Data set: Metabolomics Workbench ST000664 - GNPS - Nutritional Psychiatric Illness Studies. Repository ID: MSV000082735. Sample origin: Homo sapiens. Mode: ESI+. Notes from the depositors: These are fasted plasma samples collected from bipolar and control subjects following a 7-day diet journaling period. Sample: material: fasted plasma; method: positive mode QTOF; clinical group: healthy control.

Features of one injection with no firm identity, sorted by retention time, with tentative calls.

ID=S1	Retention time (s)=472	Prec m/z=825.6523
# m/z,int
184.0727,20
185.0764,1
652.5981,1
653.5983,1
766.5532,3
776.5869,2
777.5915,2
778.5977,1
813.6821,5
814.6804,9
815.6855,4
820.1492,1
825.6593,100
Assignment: Ion formula probably C48H91NO7P+. What was isolated is the M+1 isotope of that ion.

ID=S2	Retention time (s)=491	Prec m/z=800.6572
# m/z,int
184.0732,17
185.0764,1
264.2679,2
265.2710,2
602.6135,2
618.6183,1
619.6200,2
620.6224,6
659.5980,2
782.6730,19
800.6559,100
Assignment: Ion formula probably C46H91NO7P+. (p = 0.65).
Peak formulas, by exact mass: m/z 184.0732 C5H15NO4P+ | m/z 264.2679 C18H34N+ | m/z 618.6183 C41H80NO2+ | m/z 619.6200 C45H79+ | m/z 659.5980 C43H79O4+ | m/z 800.6559 C46H91NO7P+ precursor

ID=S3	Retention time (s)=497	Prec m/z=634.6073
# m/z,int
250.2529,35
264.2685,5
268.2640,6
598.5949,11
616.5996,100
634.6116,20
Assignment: C41H80NO3+; most likely C41H79NO3 as [M+H]+. No structure assigned. (p = 0.99).
Peak formulas, by exact mass: m/z 250.2529 C17H32N+ | m/z 264.2685 C18H34N+ | m/z 268.2640 C17H34NO+ | m/z 598.5949 C41H76NO+ (loss of 2 H2O) | m/z 616.5996 C41H78NO2+ (loss of H2O) | m/z 634.6116 C41H80NO3+ precursor

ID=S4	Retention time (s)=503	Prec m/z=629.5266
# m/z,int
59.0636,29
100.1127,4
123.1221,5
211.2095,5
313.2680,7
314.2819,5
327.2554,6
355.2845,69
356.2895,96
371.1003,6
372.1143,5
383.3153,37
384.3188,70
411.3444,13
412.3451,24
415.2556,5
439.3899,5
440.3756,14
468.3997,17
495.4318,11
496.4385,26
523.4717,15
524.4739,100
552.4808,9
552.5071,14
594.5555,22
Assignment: Ion formula probably C39H74KO3+. This ion alone may not settle the call.

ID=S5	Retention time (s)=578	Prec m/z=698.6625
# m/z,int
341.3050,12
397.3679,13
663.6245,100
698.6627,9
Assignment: Ion formula probably C43H88NO5+.
Peak formulas, by exact mass: m/z 341.3050 C21H41O3+ | m/z 397.3679 C25H49O3+ | m/z 663.6245 C43H83O4+ (loss of H2O + NH3) | m/z 698.6627 C43H88NO5+ precursor

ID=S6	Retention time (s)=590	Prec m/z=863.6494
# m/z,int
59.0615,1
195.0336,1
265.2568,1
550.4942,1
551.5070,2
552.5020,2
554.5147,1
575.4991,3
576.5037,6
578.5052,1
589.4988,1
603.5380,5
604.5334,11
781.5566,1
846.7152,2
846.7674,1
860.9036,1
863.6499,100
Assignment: Ion formula probably C53H92KO6+.
Peak formulas, by exact mass: m/z 551.5070 C35H67O4+ | m/z 575.4991 C39H68K+ | m/z 576.5037 C39H69K+• | m/z 603.5380 C39H71O4+ | m/z 604.5334 C41H73K+• | m/z 863.6499 C53H92KO6+ precursor

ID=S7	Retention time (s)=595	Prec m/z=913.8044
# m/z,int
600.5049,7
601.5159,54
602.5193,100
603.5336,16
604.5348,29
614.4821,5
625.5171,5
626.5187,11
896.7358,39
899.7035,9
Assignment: Ion formula probably C58H106NO6+. What was isolated is the M+1 isotope of that ion.

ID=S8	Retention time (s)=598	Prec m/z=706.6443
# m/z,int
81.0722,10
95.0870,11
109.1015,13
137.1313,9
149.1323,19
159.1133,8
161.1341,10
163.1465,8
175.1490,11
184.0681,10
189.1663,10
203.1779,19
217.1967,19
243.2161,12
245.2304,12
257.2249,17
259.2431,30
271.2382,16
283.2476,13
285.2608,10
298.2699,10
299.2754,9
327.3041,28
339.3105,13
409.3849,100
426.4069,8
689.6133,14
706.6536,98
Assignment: C48H84NO2+; most likely C48H80O2 as [M+NH4]+. No structure assigned. This scan alone may not settle the call. (p = 0.76).
Ranked candidates for C48H80O2 [M+NH4]+: CCCCCC=CCC=CCCCCCCCCCC(=O)OC1CCC2(C)C(=CCC3C2CCC2(C)C(C(C)C=CC(C)C(C)C)CCC32)C1, p=8% | C=C(C)C1CCC2(C)CCC3(C)C(CCC4C5(C)CCC(OC(=O)CCCCCCCC=CCC=CCCCCC)C(C)(C)C5CCC43C)C12, p=4% | something else, p=88%
Peak formulas, by exact mass: m/z 109.1015 C8H13+ | m/z 149.1323 C11H17+ | m/z 175.1490 C13H19+ | m/z 257.2249 C19H29+ | m/z 259.2431 C19H31+ | m/z 299.2754 C22H35+ | m/z 327.3041 C24H39+ | m/z 409.3849 C30H49+ | m/z 426.4069 C30H52N+ | m/z 706.6536 C48H84NO2+ precursor

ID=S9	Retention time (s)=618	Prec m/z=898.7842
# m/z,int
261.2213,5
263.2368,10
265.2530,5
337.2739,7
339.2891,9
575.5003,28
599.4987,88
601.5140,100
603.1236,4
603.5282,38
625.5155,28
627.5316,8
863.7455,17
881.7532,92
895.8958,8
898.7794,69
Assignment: Ion formula C57H104NO6+; adduct and structure open.

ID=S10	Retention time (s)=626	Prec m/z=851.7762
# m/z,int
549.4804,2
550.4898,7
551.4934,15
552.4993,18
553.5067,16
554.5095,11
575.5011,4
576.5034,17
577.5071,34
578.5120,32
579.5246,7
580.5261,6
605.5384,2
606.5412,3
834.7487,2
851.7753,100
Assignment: Ion formula probably C52H103N2O6+. This ion alone may not settle the call. (p = 0.81).
Peak formulas, by exact mass: m/z 549.4804 C30H65N2O6+ | m/z 552.4993 C34H66NO4+ | m/z 575.5011 C32H67N2O6+ | m/z 577.5071 C36H67NO4+• | m/z 578.5120 C36H68NO4+ | m/z 851.7753 C52H103N2O6+ precursor

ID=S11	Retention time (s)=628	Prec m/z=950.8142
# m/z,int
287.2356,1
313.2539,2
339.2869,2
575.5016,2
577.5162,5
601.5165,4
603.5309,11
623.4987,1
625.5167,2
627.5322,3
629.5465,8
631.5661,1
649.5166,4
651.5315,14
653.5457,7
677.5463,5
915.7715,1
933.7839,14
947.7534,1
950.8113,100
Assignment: Ion formula C61H108NO6+; adduct and structure open. Likely class: Glycerolipids. (p = 1.00).
Peak formulas, by exact mass: m/z 287.2356 C20H31O+ | m/z 313.2539 C22H33O+ | m/z 575.5016 C37H67O4+ | m/z 577.5162 C37H69O4+ | m/z 601.5165 C39H69O4+ | m/z 603.5309 C39H71O4+ | m/z 625.5167 C41H69O4+ | m/z 627.5322 C41H71O4+ | m/z 629.5465 C41H73O4+ | m/z 631.5661 C41H75O4+ | m/z 649.5166 C43H69O4+ | m/z 651.5315 C43H71O4+ | m/z 677.5463 C45H73O4+ | m/z 950.8113 C61H108NO6+ precursor

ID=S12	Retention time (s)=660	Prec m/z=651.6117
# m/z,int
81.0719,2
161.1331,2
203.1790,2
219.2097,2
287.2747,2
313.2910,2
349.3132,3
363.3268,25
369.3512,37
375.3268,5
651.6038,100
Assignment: Tentatively the lipid CE 18:1 (C45H78O2, [M+H]+). (p = 0.60).
Peak formulas, by exact mass: m/z 161.1331 C12H17+ | m/z 203.1790 C15H23+ | m/z 219.2097 C16H27+ | m/z 287.2747 C21H35+ | m/z 313.2910 C23H37+ | m/z 363.3268 C24H43O2+ | m/z 369.3512 C27H45+ | m/z 375.3268 C25H43O2+ | m/z 651.6038 C45H79O2+ precursor

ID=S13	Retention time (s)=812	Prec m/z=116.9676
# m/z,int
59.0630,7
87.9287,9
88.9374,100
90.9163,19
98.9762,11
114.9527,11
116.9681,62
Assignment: Reads as inorganic or metal-containing ion. (p = 0.80)

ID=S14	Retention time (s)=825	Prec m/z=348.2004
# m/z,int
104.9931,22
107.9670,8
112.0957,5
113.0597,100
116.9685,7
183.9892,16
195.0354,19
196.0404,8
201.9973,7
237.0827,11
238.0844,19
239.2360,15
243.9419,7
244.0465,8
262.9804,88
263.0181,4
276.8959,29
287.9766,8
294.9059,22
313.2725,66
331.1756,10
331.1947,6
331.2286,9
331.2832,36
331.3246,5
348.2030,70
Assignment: [M+NH4]+ of C16H26O7; best candidate, uncertain: Tetraethylene glycol dimethacrylate, C=C(C)C(=O)OCCOCCOCCOCCOC(=O)C(=C)C.

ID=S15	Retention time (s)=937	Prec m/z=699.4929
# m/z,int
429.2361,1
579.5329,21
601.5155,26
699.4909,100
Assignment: C37H73NaO8P+; most likely C37H73O8P as [M+Na]+. No structure assigned. (p = 0.80).
Peak formulas, by exact mass: m/z 429.2361 C20H39NaO6P+ | m/z 579.5329 C35H72NaO4+ | m/z 601.5155 C37H70NaO4+ (loss of H3PO4) | m/z 699.4909 C37H73NaO8P+ precursor
